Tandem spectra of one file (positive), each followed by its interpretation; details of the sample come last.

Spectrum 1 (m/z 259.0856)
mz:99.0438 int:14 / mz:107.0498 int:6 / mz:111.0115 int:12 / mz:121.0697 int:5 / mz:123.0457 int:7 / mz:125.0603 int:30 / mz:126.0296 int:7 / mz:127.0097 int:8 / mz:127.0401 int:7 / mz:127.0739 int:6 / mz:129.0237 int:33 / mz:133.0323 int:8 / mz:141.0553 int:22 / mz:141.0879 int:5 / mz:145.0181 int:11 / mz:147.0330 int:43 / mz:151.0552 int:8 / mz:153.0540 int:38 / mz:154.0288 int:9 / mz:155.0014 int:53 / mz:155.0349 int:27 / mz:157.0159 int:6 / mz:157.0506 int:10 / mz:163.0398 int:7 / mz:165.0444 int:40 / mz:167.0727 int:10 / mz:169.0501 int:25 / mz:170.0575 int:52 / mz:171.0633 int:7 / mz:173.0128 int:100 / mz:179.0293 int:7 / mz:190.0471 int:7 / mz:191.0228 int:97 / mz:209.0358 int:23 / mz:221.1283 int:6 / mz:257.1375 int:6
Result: Losses from the precursor: C5H8 to 191.0228. Small ions: 127.0401 C6H7O3+, 123.0457 C7H7O2+. tR 0.5 min.

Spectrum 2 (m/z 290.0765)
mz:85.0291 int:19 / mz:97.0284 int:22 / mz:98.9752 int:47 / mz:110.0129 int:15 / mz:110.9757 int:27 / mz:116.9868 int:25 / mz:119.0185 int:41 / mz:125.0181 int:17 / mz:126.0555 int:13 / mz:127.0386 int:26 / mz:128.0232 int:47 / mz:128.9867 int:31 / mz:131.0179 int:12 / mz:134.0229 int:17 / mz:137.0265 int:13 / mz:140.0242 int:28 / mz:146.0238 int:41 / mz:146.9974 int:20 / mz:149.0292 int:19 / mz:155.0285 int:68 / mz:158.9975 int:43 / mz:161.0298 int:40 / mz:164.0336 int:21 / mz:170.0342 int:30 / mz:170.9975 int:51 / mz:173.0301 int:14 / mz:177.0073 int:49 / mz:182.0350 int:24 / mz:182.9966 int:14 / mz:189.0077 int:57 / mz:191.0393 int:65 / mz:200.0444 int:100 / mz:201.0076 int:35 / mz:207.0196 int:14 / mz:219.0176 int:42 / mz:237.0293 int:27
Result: Reads as calcium adduct ion (CaC6H20NO9+). tR 0.3 min.

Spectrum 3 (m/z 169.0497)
mz:68.9968 int:13 [C3HO2+] / mz:79.0559 int:6 / mz:84.9598 int:16 / mz:91.0552 int:6 [C7H7+ loss of CH2O4] / mz:95.0489 int:5 [C6H7O+ loss of C2H2O3] / mz:111.0077 int:100 [C5H3O3+ loss of C3H6O] / mz:111.0427 int:7 / mz:112.0117 int:4 / mz:124.0158 int:5 / mz:126.0312 int:31 [C6H6O3+•] / mz:141.0546 int:36 [C7H9O3+ loss of CO] / mz:145.0177 int:4
Result: Tentatively 2,6-Dimethoxyquinone, COC1=CC(=O)C=C(OC)C1=O (C8H8O4, [M+H]+). tR 1.6 min.
Structure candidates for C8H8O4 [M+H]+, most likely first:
2,6-Dimethoxyquinone, COC1=CC(=O)C=C(OC)C1=O 0.60
2,5-Dimethoxy-1,4-benzoquinone, COC1=CC(=O)C(OC)=CC1=O 0.14
4,5-dimethoxycyclohexa-3,5-diene-1,2-dione, COC1=CC(=O)C(=O)C=C1OC 0.05
3,5-dimethoxycyclohexa-3,5-diene-1,2-dione, COC1=CC(=O)C(=O)C(OC)=C1 0.04
none of these 0.17

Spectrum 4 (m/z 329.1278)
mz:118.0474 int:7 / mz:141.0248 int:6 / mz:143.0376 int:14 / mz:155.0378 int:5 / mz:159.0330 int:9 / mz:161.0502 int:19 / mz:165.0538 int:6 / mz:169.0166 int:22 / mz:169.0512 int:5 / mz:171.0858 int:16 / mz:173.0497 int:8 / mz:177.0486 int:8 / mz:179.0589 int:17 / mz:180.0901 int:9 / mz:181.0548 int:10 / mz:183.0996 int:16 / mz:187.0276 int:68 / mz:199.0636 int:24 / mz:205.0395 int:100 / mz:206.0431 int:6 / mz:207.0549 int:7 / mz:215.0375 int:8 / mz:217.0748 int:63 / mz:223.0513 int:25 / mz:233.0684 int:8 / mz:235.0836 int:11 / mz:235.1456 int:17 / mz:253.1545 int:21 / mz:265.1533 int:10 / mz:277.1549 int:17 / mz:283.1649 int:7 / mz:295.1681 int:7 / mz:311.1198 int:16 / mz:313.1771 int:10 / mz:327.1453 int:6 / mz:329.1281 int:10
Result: Likely metal adduct ion. tR 0.9 min.

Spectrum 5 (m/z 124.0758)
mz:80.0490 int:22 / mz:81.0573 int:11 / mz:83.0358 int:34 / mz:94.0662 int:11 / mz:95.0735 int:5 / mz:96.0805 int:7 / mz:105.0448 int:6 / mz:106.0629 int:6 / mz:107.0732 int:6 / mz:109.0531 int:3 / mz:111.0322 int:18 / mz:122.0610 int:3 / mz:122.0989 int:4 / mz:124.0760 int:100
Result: Likely formula C7H9NO ([M+H]+, ion C7H10NO+). tR 0.4 min.

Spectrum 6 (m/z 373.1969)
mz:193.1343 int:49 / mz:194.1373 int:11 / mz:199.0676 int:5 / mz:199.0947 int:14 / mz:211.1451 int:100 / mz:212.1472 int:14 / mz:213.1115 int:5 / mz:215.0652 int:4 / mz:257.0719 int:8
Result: Losses from the precursor: C6H10O5 to 211.1451, C6H12O6 to 193.1343. tR 1.5 min.

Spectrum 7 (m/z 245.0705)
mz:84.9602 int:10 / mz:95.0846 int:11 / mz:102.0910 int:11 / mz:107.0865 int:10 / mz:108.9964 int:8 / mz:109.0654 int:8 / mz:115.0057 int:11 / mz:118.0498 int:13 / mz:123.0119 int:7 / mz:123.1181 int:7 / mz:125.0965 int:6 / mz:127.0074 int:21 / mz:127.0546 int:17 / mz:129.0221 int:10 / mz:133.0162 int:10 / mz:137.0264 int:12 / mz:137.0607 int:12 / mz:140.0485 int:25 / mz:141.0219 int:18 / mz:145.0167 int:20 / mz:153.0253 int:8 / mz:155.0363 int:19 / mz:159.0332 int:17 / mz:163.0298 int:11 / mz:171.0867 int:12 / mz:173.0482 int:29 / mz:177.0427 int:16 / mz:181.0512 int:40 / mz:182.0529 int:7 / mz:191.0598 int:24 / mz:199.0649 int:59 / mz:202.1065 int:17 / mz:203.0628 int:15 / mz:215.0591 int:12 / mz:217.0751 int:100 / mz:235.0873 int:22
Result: Losses from the precursor: CH2O2 to 199.0649. Small ions: 127.0546 C10H7+, 118.0498 C4H8NO3+, 107.0865 C8H11+. tR 1.1 min.

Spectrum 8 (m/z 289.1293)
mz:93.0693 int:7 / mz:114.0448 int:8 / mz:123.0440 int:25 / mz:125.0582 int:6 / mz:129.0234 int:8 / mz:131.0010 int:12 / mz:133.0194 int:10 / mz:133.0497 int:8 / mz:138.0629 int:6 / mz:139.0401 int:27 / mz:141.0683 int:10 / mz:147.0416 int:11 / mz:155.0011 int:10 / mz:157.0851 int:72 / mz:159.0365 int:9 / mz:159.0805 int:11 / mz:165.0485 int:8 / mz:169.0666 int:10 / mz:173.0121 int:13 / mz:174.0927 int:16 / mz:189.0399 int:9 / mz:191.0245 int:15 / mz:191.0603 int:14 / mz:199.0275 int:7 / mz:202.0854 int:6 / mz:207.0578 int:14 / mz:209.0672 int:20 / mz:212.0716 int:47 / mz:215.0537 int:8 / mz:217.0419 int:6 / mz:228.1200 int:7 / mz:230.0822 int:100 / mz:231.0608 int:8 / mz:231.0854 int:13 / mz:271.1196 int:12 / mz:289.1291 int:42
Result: Losses from the precursor: H2O to 271.1196. Candidate ion formulas, none certain: C14H17N4O3+, score 0.65. Top candidate: [M+H]+ of C14H16N4O3. If C14H17N4O3+: fragments: 271.1196 C14H15N4O2+, 230.0822 C13H12NO3+, 212.0716 C13H10NO2+, 209.0672 C8H9N4O3+, 207.0578 C13H7N2O+, 191.0603 C13H7N2+, 174.0927 C11H12NO+, 169.0666 C12H9O+, 159.0805 C11H11O+, 139.0401 C7H7O3+, 123.0440 C7H7O2+, 93.0693 C7H9+. tR 0.7 min.

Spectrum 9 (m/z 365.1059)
mz:85.0279 int:5 [C4H5O2+] / mz:127.0384 int:8 [C4H8NaO3+] / mz:161.0298 int:7 / mz:170.0341 int:4 / mz:173.0290 int:4 [C3H9O8+] / mz:175.0443 int:4 / mz:177.0060 int:5 / mz:183.0556 int:4 / mz:185.0423 int:26 [C6H10NaO5+] / mz:187.0560 int:8 / mz:191.0389 int:10 / mz:200.0448 int:22 / mz:203.0532 int:100 [C6H12NaO6+] / mz:204.0560 int:5 / mz:219.0186 int:4 / mz:365.1046 int:72 [C12H22NaO11+ (precursor)]
Result: Likely formula C12H22O11 ([M+Na]+, ion C12H22NaO11+). tR 0.3 min.

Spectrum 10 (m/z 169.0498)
mz:68.9967 int:8 [C3HO2+] / mz:84.9601 int:10 / mz:111.0078 int:100 [C5H3O3+ loss of C3H6O] / mz:112.0089 int:4 / mz:124.0145 int:7 / mz:126.0315 int:24 [C6H6O3+•] / mz:141.0552 int:38 [C7H9O3+ loss of CO]
Result: Tentatively 2,6-Dimethoxyquinone, COC1=CC(=O)C=C(OC)C1=O (C8H8O4, [M+H]+). Class: Organooxygen compounds. tR 1.6 min.
Structure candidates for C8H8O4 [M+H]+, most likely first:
2,6-Dimethoxyquinone, COC1=CC(=O)C=C(OC)C1=O 0.59
2,5-Dimethoxy-1,4-benzoquinone, COC1=CC(=O)C(OC)=CC1=O 0.14
4,5-dimethoxycyclohexa-3,5-diene-1,2-dione, COC1=CC(=O)C(=O)C=C1OC 0.05
3,5-dimethoxycyclohexa-3,5-diene-1,2-dione, COC1=CC(=O)C(=O)C(OC)=C1 0.04
none of these 0.18

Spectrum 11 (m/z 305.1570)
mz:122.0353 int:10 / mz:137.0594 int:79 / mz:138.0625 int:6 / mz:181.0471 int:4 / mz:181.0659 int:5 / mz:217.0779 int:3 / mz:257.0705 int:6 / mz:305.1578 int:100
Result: No confident match or formula. tR 1.6 min.

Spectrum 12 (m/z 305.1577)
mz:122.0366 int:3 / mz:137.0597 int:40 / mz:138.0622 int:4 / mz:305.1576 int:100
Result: Candidate ion formulas, none certain: C18H25O2S+, score 0.14. tR 1.7 min.

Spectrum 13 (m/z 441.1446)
mz:92.0483 int:7 / mz:93.0549 int:7 [C3H9O3+] / mz:97.0287 int:7 [C5H5O2+] / mz:108.0443 int:30 [C6H6NO+] / mz:122.0634 int:9 [C4H12NOS+] / mz:124.0874 int:59 [C6H10N3+] / mz:134.0613 int:7 [C8H8NO+] / mz:145.0480 int:7 / mz:156.0098 int:26 / mz:186.0335 int:12 [C6H8N3O2S+] / mz:197.0781 int:8 [C5H13N2O6+] / mz:204.0437 int:73 [C6H10N3O3S+] / mz:205.0432 int:12 [C10H9N2OS+] / mz:206.0813 int:11 [C11H12NO3+] / mz:209.0762 int:18 [C10H13N2OS+] / mz:221.0333 int:9 / mz:222.0757 int:7 / mz:225.0752 int:25 [C15H13S+] / mz:225.1120 int:50 / mz:233.0694 int:10 / mz:237.0695 int:9 [C11H13N2O2S+] / mz:239.0915 int:20 / mz:241.1040 int:10 [C7H17N2O7+] / mz:245.0334 int:6 / mz:253.1055 int:10 / mz:254.1036 int:48 [C12H16NO5+] / mz:255.1199 int:17 / mz:267.0881 int:12 [C13H15O6+] / mz:277.0567 int:7 / mz:279.0929 int:8 [C12H15N4O2S+] / mz:286.0927 int:9 / mz:287.1181 int:9 / mz:305.1294 int:14 [C11H21N4O4S+] / mz:318.0632 int:27 [C15H12NO7+] / mz:321.0984 int:14 / mz:441.1456 int:100 [C18H25N4O7S+ (precursor)]
Result: Tentatively Cc1cc(C)nc(NS(=O)(=O)c2ccc(NC3OC(CO)C(O)C(O)C3O)cc2)n1 (C18H24N4O7S, [M+H]+). tR 0.7 min.
Structure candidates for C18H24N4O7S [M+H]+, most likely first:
Cc1cc(C)nc(NS(=O)(=O)c2ccc(NC3OC(CO)C(O)C(O)C3O)cc2)n1 0.54
Cc1cc(C)nc(NS(=O)(=O)c2ccc(NCC(=O)C(O)C(O)C(O)CO)cc2)n1 (in silico) 0.03
none of these 0.43

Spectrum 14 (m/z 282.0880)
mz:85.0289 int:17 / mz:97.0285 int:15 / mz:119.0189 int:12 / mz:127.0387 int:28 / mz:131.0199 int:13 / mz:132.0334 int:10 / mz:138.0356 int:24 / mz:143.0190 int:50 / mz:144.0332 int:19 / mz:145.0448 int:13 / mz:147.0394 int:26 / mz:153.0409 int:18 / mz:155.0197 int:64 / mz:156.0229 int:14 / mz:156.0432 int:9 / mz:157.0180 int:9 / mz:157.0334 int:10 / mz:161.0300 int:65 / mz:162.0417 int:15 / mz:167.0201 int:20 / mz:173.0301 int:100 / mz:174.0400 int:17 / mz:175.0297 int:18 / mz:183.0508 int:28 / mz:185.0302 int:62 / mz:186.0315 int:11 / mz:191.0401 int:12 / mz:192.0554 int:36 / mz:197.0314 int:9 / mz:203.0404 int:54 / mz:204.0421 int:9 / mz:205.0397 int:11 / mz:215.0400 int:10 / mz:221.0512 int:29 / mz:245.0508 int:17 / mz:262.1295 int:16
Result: Small ions: 85.0289 C4H5O2+. tR 0.3 min.

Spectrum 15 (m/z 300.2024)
mz:89.0604 int:12 [C4H9O2+] / mz:109.0664 int:4 [C7H9O+] / mz:122.0358 int:14 [C7H6O2+•] / mz:133.0879 int:8 / mz:137.0602 int:100 [C8H9O2+] / mz:181.0660 int:6 / mz:197.0506 int:5 / mz:215.0602 int:6 / mz:239.0608 int:5 / mz:241.0879 int:7 / mz:242.0942 int:5 / mz:257.0145 int:5 / mz:257.0703 int:12 / mz:259.0499 int:4 / mz:281.1286 int:5
Result: Ion formula probably C12H30NO7+. This spectrum alone may not be enough to confirm it. tR 1.7 min.
Structure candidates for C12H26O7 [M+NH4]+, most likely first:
Hexaethylene glycol, OCCOCCOCCOCCOCCOCCO 0.43
none of these 0.57

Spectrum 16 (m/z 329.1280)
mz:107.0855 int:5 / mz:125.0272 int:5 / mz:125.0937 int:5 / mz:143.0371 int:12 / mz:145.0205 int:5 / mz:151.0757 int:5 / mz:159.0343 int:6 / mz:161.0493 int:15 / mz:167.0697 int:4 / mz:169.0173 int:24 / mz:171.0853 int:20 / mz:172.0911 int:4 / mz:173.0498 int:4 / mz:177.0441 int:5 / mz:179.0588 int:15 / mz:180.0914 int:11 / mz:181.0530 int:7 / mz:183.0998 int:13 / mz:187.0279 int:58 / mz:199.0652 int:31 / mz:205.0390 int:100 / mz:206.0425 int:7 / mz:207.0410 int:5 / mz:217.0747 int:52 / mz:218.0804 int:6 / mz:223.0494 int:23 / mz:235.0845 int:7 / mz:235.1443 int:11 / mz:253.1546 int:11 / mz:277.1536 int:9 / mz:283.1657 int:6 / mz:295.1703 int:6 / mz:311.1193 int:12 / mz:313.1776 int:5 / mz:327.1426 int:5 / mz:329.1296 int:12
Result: Likely metal adduct ion. tR 1.0 min.

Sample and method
Study organism: Mus musculus
Mass spectrometer: impact
Preparation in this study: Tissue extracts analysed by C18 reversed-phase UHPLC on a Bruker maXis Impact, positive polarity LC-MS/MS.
Method: C18 RP-UHPLC positive maXis Impact
